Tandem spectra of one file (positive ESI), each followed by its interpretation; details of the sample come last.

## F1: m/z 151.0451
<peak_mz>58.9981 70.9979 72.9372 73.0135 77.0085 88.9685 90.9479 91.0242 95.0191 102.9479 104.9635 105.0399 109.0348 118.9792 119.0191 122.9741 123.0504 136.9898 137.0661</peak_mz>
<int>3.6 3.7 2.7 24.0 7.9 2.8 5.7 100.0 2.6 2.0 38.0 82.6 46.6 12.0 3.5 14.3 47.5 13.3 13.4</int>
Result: Mass differences fit CO to 123.0504, C2H2O to 109.0348, CH2O2 to 105.0399, C2H4O2 to 91.0242. Retention 23.9 min.

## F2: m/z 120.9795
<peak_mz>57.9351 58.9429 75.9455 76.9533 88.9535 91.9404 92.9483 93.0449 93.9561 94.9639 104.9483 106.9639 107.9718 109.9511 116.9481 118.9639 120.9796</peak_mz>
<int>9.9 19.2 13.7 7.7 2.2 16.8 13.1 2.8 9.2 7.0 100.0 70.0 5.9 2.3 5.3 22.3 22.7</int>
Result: Likely inorganic or metal-containing ion. Retention 23.8 min.

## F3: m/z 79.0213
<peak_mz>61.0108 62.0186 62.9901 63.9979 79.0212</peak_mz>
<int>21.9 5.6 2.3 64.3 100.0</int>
<annotation>"C2H5S+ (H2O lost)" "" "" "" "C2H7OS+ precursor"</annotation>
Result: [M+H]+ of C2H6OS: Dimethyl sulfoxide, C[S+](C)[O-]. Retention 23.8 min.
Ranked candidates for C2H6OS [M+H]+: Dimethyl sulfoxide, C[S+](C)[O-], p=0.90; not listed, p=0.10

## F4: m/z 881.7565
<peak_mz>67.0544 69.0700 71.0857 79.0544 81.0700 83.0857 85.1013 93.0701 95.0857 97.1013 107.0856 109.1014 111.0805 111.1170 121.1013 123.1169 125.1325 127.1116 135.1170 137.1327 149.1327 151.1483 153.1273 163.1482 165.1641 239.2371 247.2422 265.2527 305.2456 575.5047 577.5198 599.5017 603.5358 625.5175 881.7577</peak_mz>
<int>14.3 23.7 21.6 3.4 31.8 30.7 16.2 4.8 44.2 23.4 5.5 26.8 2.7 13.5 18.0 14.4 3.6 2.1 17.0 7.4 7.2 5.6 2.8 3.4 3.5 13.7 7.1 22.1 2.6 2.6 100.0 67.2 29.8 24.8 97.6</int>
<annotation>"C5H7+" "C5H9+" "C5H11+" "" "C6H9+" "C6H11+" "C6H13+" "C7H9+" "C7H11+" "C7H13+" "C8H11+" "C8H13+" "" "C8H15+" "C9H13+" "C9H15+" "" "" "C10H15+" "C10H17+" "C11H17+" "C11H19+" "" "" "" "C16H31O+" "C18H31+" "C18H33O+" "" "" "C37H69O4+" "C37H68NaO4+" "C39H71O4+" "C39H70NaO4+" "C55H102NaO6+ precursor"</annotation>
Result: Likely formula C55H102O6 ([M+Na]+, ion C55H102NaO6+). Likely class: Glycerolipids. Retention 23.8 min.

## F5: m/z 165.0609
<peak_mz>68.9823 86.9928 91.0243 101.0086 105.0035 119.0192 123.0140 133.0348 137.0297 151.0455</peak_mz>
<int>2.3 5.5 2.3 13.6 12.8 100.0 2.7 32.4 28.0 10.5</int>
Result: Probably not a sample metabolite as such: magnesium adduct ion, MgC4H13O5+. Retention 23.8 min.

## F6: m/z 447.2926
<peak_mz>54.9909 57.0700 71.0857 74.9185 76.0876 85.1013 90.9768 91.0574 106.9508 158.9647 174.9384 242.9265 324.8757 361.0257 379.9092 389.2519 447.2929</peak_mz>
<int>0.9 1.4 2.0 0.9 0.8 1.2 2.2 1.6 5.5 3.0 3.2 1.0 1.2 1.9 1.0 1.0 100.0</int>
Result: By mass alone: 85.1013 C6H13+, 76.0876 C2H10N3+, 71.0857 C5H11+, 57.0700 C4H9+. Retention 23.9 min.

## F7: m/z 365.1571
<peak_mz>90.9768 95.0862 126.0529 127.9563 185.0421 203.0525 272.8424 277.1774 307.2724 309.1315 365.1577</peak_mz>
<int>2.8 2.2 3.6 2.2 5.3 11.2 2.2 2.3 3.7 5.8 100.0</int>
<annotation>"" "C7H11+" "" "" "C6H10NaO5+" "C6H12NaO6+" "" "C15H26NaO3+ (C2O4 lost)" "" "C14H22NaO6+ (C3H4O lost)" "C17H26NaO7+ precursor"</annotation>
Result: Likely formula C17H26O7 ([M+Na]+, ion C17H26NaO7+). Retention 23.8 min.

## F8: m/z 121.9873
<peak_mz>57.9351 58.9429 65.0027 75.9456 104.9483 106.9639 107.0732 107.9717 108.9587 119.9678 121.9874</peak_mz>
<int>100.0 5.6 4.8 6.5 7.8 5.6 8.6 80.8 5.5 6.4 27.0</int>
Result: Likely inorganic or metal-containing ion. Retention 23.8 min.

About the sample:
Mass spectrometer: Q Exactive HF
This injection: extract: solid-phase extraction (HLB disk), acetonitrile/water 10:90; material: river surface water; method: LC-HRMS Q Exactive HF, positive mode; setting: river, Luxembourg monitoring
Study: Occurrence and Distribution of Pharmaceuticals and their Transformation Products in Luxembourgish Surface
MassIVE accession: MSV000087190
